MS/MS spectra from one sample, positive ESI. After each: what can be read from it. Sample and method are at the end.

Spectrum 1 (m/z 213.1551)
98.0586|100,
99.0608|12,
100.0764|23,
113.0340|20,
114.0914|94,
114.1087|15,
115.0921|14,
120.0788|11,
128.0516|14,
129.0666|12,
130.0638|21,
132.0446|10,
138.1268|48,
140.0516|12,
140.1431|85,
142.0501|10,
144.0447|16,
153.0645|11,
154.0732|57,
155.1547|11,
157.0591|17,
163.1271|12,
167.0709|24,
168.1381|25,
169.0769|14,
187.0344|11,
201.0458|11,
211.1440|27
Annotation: Low-mass fragments fit 140.1431 C9H18N+. tR 311 s.

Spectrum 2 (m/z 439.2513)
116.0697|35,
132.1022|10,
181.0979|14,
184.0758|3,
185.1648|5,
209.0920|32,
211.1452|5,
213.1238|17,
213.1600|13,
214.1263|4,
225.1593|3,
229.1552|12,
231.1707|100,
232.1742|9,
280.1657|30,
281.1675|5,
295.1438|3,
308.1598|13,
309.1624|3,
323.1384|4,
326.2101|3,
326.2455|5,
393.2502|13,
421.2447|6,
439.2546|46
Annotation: Ion formula probably C21H35N4O6+. A better scan would help confirm this. tR 312 s.
Annotated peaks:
m/z 116.0697 C5H10NO2+
m/z 132.1022 C6H14NO2+
m/z 181.0979 C9H13N2O2+
m/z 185.1648 C10H21N2O+
m/z 209.0920 C10H13N2O3+
m/z 393.2502 C20H33N4O4+ (CH2O2 lost)
m/z 421.2447 C21H33N4O5+ (H2O lost)
m/z 439.2546 C21H35N4O6+ (precursor)

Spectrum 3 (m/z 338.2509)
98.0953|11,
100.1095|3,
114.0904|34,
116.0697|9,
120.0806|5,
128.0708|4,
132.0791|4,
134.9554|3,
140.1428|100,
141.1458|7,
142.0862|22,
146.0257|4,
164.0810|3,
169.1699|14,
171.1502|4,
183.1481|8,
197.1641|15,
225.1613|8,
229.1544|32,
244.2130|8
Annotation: Low-mass fragments fit 169.1699 C10H21N2+, 140.1428 C9H18N+, 116.0697 C5H10NO2+, 98.0953 C6H12N+. tR 312 s.

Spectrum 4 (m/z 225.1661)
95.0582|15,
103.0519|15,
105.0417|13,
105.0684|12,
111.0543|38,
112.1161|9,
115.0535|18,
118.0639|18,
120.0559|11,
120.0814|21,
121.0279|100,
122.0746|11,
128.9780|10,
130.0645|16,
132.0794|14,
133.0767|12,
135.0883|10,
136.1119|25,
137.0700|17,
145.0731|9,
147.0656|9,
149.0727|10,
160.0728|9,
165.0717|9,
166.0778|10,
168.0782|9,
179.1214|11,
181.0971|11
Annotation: No confident match or formula. tR 313 s.

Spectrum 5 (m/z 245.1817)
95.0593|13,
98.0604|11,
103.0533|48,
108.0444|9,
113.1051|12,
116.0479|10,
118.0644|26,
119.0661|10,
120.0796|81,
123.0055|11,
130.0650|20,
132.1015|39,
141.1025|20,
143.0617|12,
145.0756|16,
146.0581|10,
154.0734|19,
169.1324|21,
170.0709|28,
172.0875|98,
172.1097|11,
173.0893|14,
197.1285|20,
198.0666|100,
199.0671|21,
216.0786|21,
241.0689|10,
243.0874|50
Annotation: Low-mass fragments fit 113.1051 C6H13N2+. tR 314 s.

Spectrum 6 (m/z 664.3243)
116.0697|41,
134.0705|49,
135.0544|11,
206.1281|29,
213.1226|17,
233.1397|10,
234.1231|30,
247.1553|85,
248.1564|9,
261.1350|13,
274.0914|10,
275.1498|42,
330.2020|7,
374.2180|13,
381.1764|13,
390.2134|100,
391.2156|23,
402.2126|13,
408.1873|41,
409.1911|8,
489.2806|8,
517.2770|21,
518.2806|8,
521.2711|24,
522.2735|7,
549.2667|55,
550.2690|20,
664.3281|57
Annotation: Low-mass fragments fit 116.0697 C5H10NO2+. tR 315 s.

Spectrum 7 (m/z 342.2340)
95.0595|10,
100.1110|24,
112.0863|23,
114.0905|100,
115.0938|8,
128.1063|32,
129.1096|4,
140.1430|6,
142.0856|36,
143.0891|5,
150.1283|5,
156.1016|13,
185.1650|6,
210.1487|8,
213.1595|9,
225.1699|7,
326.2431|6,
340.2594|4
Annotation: Low-mass fragments fit 140.1430 C9H18N+, 100.1110 C6H14N+. tR 316 s.

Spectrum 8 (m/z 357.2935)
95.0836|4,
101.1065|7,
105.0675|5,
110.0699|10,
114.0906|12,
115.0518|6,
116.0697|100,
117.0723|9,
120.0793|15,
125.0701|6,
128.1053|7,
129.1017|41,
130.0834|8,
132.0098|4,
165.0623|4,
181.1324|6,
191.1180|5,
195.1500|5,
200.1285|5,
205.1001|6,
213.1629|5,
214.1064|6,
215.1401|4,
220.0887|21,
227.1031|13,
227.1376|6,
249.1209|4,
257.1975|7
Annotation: Low-mass fragments fit 116.0697 C5H10NO2+, 101.1065 C5H13N2+. tR 320 s.

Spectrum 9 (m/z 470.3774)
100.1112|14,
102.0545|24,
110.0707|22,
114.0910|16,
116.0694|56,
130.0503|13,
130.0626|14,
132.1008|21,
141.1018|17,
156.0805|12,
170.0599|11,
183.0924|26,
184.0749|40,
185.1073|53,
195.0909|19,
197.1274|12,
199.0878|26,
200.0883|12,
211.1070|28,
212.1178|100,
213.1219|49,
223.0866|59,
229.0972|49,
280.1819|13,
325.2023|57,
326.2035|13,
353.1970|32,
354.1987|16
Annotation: Low-mass fragments fit 116.0694 C5H10NO2+, 102.0545 C4H8NO2+, 100.1112 C6H14N+. tR 322 s.

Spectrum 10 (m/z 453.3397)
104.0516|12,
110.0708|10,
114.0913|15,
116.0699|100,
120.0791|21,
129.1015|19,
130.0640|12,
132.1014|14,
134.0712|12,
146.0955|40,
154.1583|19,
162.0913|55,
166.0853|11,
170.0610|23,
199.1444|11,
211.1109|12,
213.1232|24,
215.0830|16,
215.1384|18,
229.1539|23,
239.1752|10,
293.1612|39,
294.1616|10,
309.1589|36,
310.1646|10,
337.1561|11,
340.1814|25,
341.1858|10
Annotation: Low-mass fragments fit 154.1583 C10H20N+, 116.0699 C5H10NO2+. tR 323 s.

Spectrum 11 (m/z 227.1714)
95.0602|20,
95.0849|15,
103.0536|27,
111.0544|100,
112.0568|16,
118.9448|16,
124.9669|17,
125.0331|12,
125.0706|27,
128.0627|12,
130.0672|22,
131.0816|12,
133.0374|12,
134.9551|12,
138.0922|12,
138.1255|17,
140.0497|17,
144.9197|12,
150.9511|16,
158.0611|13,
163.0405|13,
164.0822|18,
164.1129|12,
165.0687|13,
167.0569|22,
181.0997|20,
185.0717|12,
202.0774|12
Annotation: Unknown. tR 323 s.

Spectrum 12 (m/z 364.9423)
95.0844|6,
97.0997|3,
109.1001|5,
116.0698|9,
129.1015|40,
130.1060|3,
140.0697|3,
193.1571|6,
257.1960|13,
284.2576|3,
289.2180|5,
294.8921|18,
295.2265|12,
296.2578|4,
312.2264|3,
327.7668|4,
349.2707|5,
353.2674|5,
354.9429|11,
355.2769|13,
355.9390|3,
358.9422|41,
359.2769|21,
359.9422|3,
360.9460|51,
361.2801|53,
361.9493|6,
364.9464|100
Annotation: Low-mass fragments fit 116.0698 C5H10NO2+, 97.0997 C7H13+. tR 325 s.

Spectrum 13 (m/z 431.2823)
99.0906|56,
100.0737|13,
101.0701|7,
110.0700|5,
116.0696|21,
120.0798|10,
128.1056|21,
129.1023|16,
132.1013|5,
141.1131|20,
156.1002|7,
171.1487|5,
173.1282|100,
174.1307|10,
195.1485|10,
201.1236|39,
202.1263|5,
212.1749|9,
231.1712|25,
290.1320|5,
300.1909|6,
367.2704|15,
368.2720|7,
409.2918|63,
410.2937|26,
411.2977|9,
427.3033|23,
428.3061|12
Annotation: C20H39N4O6+; most likely C20H38N4O6 as [M+H]+. No structure assigned. A better scan would help confirm this. tR 326 s.
Annotated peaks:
m/z 99.0906 C5H11N2+
m/z 101.0701 C4H9N2O+
m/z 110.0700 C5H8N3+
m/z 116.0696 C5H10NO2+
m/z 120.0798 C8H10N+
m/z 128.1056 C7H14NO+
m/z 132.1013 C6H14NO2+
m/z 141.1131 C6H13N4+
m/z 156.1002 C8H14NO2+
m/z 171.1487 C9H19N2O+
m/z 173.1282 C8H17N2O2+
m/z 195.1485 C11H19N2O+
m/z 201.1236 C9H17N2O3+
m/z 212.1749 C11H22N3O+
m/z 290.1320 C11H20N3O6+ (C9H19N lost)
m/z 367.2704 C19H35N4O3+ (CH2O2 + H2O lost)
Structure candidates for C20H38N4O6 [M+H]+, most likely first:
CC(C)CC(NC(=O)C(NC(=O)C(NC(=O)C(N)C(C)O)C(C)C)C(C)C)C(=O)O (in silico) 0.07
CCC(C)C(NC(=O)C(NC(=O)C(NC(=O)C(N)C(C)O)C(C)C)C(C)C)C(=O)O (in silico) 0.06
not listed 0.87

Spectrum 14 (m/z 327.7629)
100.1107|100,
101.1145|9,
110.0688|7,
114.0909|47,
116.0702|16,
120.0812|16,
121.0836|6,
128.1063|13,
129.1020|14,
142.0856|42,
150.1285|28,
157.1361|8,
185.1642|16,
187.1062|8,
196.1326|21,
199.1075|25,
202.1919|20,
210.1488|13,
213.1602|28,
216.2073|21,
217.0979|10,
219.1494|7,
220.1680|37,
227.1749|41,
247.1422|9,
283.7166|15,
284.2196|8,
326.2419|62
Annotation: Low-mass fragments fit 116.0702 C5H10NO2+, 100.1107 C6H14N+. tR 326 s.

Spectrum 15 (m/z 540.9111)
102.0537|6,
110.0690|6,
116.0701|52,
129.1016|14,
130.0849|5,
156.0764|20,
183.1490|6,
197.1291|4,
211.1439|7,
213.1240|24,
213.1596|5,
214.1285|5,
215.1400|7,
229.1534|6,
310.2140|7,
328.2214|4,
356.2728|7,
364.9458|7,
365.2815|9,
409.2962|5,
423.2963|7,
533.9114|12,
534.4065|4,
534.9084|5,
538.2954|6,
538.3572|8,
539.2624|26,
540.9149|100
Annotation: Low-mass fragments fit 116.0701 C5H10NO2+, 102.0537 C4H8NO2+. tR 328 s.

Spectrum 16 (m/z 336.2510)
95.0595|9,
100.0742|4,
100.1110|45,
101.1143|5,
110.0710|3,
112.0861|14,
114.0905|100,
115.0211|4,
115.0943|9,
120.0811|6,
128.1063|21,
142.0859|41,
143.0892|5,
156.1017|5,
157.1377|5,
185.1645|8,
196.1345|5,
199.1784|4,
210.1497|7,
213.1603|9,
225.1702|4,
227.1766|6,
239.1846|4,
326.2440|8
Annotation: C20H34NO3+; most likely C20H33NO3 as [M+H]+. No structure assigned. tR 329 s.
Annotated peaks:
m/z 100.1110 C6H14N+
m/z 114.0905 C6H12NO+
m/z 120.0811 C8H10N+
m/z 128.1063 C7H14NO+
m/z 142.0859 C7H12NO2+ (C13H22O lost)
m/z 156.1017 C8H14NO2+ (C12H20O lost)
m/z 210.1497 C12H20NO2+ (C8H14O lost)
m/z 227.1766 C17H23+ (C3H11NO3 lost)
Structure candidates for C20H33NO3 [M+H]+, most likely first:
Oxeladin, CCN(CC)CCOCCOC(=O)C(CC)(CC)c1ccccc1 0.24
CCCCCCCCCCCNC(Cc1ccc(O)cc1)C(=O)O 0.06
not listed 0.70

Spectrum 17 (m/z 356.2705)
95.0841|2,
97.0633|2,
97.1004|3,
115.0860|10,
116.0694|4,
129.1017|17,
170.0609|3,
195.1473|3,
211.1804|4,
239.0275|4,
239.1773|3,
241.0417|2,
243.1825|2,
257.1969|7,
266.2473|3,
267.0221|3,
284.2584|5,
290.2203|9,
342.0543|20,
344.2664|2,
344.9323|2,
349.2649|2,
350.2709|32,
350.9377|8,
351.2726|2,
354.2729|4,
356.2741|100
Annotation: Low-mass fragments fit 116.0694 C5H10NO2+, 115.0860 C5H11N2O+, 97.1004 C7H13+. tR 330 s.

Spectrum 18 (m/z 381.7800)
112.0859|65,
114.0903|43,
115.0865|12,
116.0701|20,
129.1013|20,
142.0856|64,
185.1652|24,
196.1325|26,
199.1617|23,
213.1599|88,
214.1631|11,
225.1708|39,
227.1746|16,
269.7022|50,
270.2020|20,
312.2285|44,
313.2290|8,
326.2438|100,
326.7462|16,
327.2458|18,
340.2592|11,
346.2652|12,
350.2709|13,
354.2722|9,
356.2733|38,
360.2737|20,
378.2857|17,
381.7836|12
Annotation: Low-mass fragments fit 116.0701 C5H10NO2+, 115.0865 C5H11N2O+. tR 332 s.

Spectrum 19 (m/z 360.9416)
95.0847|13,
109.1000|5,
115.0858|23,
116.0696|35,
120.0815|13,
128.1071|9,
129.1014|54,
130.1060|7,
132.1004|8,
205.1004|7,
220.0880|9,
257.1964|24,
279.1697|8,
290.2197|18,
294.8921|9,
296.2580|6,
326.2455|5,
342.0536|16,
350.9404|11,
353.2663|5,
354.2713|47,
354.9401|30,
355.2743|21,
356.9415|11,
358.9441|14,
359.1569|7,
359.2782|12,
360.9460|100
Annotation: Low-mass fragments fit 116.0696 C5H10NO2+, 115.0858 C5H11N2O+. tR 333 s.

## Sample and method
Source: Photorhabdus or Xenorhabdus
Mass spectrometer: impact
Preparation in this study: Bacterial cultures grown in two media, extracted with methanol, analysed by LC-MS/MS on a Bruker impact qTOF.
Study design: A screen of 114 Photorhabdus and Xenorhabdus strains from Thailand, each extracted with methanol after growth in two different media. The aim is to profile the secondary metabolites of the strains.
Extract: methanol
Method: Bruker impact qTOF LC-MS/MS
Material: bacterial culture extract
Project: PhotoXeno Thai screen
MassIVE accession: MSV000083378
